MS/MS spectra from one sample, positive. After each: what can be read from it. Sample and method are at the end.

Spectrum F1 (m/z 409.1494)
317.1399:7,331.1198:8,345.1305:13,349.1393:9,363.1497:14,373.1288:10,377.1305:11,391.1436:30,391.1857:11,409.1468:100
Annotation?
Best ion formula, uncertain: C20H25O9+. Elutes at 3.8 min.

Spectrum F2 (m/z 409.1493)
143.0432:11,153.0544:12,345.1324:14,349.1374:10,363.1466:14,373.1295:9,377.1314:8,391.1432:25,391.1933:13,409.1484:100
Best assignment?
Best ion formula, uncertain: C20H25O9+. Elutes at 3.9 min.

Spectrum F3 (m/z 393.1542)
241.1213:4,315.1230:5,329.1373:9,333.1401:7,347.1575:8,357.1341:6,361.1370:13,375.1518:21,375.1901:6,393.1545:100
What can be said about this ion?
Best ion formula, uncertain: C20H25O8+. Elutes at 3.9 min.

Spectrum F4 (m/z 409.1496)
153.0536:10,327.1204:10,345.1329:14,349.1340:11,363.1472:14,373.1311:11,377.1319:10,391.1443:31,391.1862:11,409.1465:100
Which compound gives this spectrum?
Best ion formula, uncertain: C20H25O9+. A better scan would help confirm this. Elutes at 3.9 min.

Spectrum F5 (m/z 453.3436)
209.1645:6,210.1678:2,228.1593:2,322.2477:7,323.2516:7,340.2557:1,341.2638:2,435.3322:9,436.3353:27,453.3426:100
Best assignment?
Ion formula C24H45N4O4+; adduct and structure open. Elutes at 3.9 min.

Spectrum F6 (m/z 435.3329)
114.0909:18 <C6H12NO+>,208.1802:3 <C12H22N3+>,209.1643:21 <C12H21N2O+>,210.1677:5,226.1908:15 <C12H24N3O+>,321.2640:4 <C18H33N4O+>,322.2476:54 <C18H32N3O2+>,323.2514:22,339.2743:8 <C18H35N4O2+>,435.3316:100 <C24H43N4O3+ precursor>
Identity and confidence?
Best ion formula, uncertain: C24H43N4O3+. Elutes at 3.9 min.

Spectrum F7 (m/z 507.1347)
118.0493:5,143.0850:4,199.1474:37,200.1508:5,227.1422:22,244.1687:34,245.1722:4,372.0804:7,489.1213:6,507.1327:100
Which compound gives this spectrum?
Precursor loses H2O to 489.1213. By mass alone: 143.0850 C11H11+, 118.0493 C4H8NO3+. No confident formula. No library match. Elutes at 4.0 min.

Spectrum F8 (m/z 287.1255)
57.0695:12 <C4H9+>,83.0851:11 <C6H11+>,98.9837:80 <H4O4P+>,101.0956:13 <C6H13O+>,116.9944:6,124.9993:11 <C2H6O4P+>,143.0100:100 <C2H8O5P+>,187.0361:58 <C4H12O6P+>,241.1203:7,243.0978:7 <C8H20O6P+>
Annotation?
C10H24O7P+; most likely C10H23O7P as [M+H]+. No structure assigned. Likely class: Organic phosphoric acids and derivatives. Elutes at 4.1 min.
Possible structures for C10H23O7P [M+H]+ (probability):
CCCCOCCOP(=O)(OCCO)OCCO (in silico): 0.07
CCCCOCCOP(=O)(O)OCCOCCO (in silico): 0.04
something else: 0.89

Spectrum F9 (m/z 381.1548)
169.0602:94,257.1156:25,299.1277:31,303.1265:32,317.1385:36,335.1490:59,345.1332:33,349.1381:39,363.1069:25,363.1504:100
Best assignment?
Precursor loses 2 H2O to 345.1332, CH2O2 to 335.1490, CH2O2 + H2O to 317.1385. By mass alone: 169.0602 C7H9N2O3+. No confident formula. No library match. Elutes at 4.1 min.

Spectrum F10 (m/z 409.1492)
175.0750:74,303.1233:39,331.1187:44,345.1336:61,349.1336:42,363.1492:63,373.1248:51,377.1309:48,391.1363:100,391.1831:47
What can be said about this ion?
Precursor loses H2O to 391.1363. No confident formula. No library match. Elutes at 4.1 min.

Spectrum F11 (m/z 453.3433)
100.1116:2 <C6H14N+>,209.1645:9 <C12H21N2O+>,210.1486:10 <C12H20NO2+>,226.1909:6 <C12H24N3O+>,308.9719:3,326.2792:4 <C18H36N3O2+>,336.2271:11 <C18H30N3O3+>,435.3319:44 <C24H43N4O3+>,436.3351:6,453.3423:100 <C24H45N4O4+ precursor>
Best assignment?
Tentatively O=C1CCCCC(=O)NCCCCCCNC(=O)CCCCC(=O)NCCCCCCN1 (C24H44N4O4, [M+H]+). Elutes at 4.2 min.
Possible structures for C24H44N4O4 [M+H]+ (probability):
O=C1CCCCC(=O)NCCCCCCNC(=O)CCCCC(=O)NCCCCCCN1: 0.64
O=C1CCCCCNC(=O)CCCCCNC(=O)CCCCCNC(=O)CCCCCN1: 0.08
something else: 0.28

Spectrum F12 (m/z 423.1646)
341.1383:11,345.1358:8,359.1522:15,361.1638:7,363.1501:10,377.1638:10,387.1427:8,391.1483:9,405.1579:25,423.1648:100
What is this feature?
C21H27O9+; most likely C21H26O9 as [M+H]+. No structure assigned. Elutes at 4.2 min.

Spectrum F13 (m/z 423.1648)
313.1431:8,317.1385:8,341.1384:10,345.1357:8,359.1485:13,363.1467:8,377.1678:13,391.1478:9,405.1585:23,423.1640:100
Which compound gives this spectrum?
C21H27O9+; most likely C21H26O9 as [M+H]+. No structure assigned. Elutes at 4.2 min.

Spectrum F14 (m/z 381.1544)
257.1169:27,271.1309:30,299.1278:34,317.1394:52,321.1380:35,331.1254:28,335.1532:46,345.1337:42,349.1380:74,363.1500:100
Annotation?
No confident formula. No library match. Elutes at 4.4 min.

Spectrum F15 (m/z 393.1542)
311.1276:6 <C19H19O4+>,315.1213:7 <C18H19O5+>,329.1371:12 <C19H21O5+>,333.1359:6,347.1496:11,357.1315:7 <C20H21O6+>,361.1397:6,375.1445:20,375.1956:6,393.1533:100 <C20H25O8+ precursor>
Annotation?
C20H25O8+; most likely C20H24O8 as [M+H]+. No structure assigned. Elutes at 4.4 min.

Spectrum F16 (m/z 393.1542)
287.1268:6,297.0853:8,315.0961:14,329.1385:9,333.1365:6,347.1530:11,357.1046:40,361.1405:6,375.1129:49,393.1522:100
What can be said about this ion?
Best ion formula, uncertain: C20H25O8+. Elutes at 4.4 min.

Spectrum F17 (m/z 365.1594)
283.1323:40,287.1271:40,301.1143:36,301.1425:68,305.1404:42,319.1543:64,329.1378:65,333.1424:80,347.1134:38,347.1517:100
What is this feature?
Precursor loses 2 H2O to 329.1378, CH2O2 + H2O to 301.1425. No confident formula. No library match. Elutes at 4.4 min.

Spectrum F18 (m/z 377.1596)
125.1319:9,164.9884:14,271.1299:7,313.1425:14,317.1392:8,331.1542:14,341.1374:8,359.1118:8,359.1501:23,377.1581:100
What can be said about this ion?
Best ion formula, uncertain: C20H25O7+. A better scan would help confirm this. Elutes at 4.5 min.

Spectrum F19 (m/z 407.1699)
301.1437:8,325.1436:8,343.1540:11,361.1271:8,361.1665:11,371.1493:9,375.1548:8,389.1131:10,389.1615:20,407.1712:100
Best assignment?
Precursor loses C2H6O to 361.1271. No confident formula. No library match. Elutes at 4.5 min.

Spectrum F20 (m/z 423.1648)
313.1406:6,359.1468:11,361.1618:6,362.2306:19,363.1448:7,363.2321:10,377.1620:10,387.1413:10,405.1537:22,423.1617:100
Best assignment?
Ion formula C21H27O9+; adduct and structure open. Elutes at 4.5 min.

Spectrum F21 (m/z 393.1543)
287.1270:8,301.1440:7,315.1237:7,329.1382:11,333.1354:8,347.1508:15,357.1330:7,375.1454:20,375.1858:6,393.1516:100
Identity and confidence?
C20H25O8+; most likely C20H24O8 as [M+H]+. No structure assigned. Elutes at 4.6 min.

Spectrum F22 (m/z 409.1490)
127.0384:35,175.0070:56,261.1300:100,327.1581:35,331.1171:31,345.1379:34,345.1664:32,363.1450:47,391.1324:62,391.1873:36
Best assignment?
By mass alone: 127.0384 C6H7O3+. No confident formula. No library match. Elutes at 4.6 min.

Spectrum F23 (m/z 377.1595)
271.1325:8 <C17H19O3+>,285.1484:9,299.1262:7 <C18H19O4+>,313.1414:13 <C19H21O4+>,317.1387:8,331.1531:17 <C19H23O5+>,341.1360:10 <C20H21O5+>,359.1108:7,359.1490:21,377.1592:100 <C20H25O7+ precursor>
What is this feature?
C20H25O7+; most likely C20H24O7 as [M+H]+. No structure assigned. Elutes at 4.6 min.

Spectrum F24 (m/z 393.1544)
311.1263:7 <C19H19O4+>,315.1230:7,329.1378:13 <C19H21O5+>,333.1328:6 <C18H21O6+>,347.1488:11,357.1321:7 <C20H21O6+>,361.1321:6,375.1419:17 <C20H23O7+>,375.1848:7,393.1506:100 <C20H25O8+ precursor>
Best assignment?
C20H25O8+; most likely C20H24O8 as [M+H]+. No structure assigned. Elutes at 4.6 min.

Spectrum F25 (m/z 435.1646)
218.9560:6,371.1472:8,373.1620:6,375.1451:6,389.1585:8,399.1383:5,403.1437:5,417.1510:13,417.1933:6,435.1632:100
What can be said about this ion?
Ion formula C22H27O9+; adduct and structure open. Elutes at 4.6 min.

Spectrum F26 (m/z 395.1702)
271.1315:10 <C17H19O3+>,289.1422:11 <C17H21O4+>,317.1384:11,331.1179:10,331.1531:17 <C19H23O5+>,349.1690:11,359.1479:11 <C20H23O6+>,363.1536:10,377.1615:27,395.1688:100 <C20H27O8+ precursor>
Identity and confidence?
Ion formula C20H27O8+; adduct and structure open. Elutes at 4.6 min.

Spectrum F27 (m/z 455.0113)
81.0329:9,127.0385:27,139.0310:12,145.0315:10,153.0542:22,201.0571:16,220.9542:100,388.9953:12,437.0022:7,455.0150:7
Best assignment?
By mass alone: 153.0542 C8H9O3+, 127.0385 C6H7O3+, 81.0329 C5H5O+. No confident formula. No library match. Elutes at 4.7 min.

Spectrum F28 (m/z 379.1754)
301.1410:11,315.1222:14 <C18H19O5+>,315.1581:16 <C19H23O4+>,333.1324:15 <C18H21O6+>,333.1673:14 <C19H25O5+>,343.1536:13 <C20H23O5+>,347.1176:11,361.1244:20,361.1645:25,379.1723:100 <C20H27O7+ precursor>
Annotation?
C20H27O7+; most likely C20H26O7 as [M+H]+. No structure assigned. Elutes at 4.7 min.

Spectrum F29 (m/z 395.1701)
271.1319:10 <C17H19O3+>,313.1417:12 <C19H21O4+>,317.1389:10,331.1530:18 <C19H23O5+>,335.1518:10,349.1661:14,359.1472:17 <C20H23O6+>,363.1516:14,377.1620:30,395.1684:100 <C20H27O8+ precursor>
Which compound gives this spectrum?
C20H27O8+; most likely C20H26O8 as [M+H]+. No structure assigned. Elutes at 4.7 min.

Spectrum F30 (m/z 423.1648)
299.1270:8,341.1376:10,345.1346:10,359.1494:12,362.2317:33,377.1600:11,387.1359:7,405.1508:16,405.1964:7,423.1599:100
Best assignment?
No confident formula. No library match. Elutes at 4.7 min.

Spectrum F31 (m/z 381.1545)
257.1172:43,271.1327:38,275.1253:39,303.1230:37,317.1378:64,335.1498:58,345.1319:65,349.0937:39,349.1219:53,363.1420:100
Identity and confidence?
Precursor loses H2O to 363.1420, 2 H2O to 345.1319, CH2O2 + H2O to 317.1378. No confident formula. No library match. Elutes at 4.7 min.

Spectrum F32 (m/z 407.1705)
315.1581:6 <C19H23O4+>,329.1379:7 <C19H21O5+>,343.1530:13 <C20H23O5+>,347.1545:7,361.1224:7,361.1663:11,371.1465:8 <C21H23O6+>,389.1133:8,389.1595:21,407.1698:100 <C21H27O8+ precursor>
Annotation?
C21H27O8+; most likely C21H26O8 as [M+H]+. No structure assigned. Elutes at 4.7 min.

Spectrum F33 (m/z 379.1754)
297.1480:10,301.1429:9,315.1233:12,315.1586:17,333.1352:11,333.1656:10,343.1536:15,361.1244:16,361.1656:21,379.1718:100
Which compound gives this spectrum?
C20H27O7+; most likely C20H26O7 as [M+H]+. No structure assigned. Elutes at 4.8 min.

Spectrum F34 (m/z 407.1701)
301.1414:7 <C18H21O4+>,315.1576:7 <C19H23O4+>,325.1425:7 <C20H21O4+>,343.1529:12 <C20H23O5+>,347.1490:9,361.1617:9,371.1466:9 <C21H23O6+>,389.1607:21,389.2098:8,407.1696:100 <C21H27O8+ precursor>
What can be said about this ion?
C21H27O8+; most likely C21H26O8 as [M+H]+. No structure assigned. Elutes at 4.8 min.

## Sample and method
Source given for the study: environmental samples
Mass spectrometer: LTQ Orbitrap Elite
Sample: material: seawater or river water, PPL solid-phase extract
Data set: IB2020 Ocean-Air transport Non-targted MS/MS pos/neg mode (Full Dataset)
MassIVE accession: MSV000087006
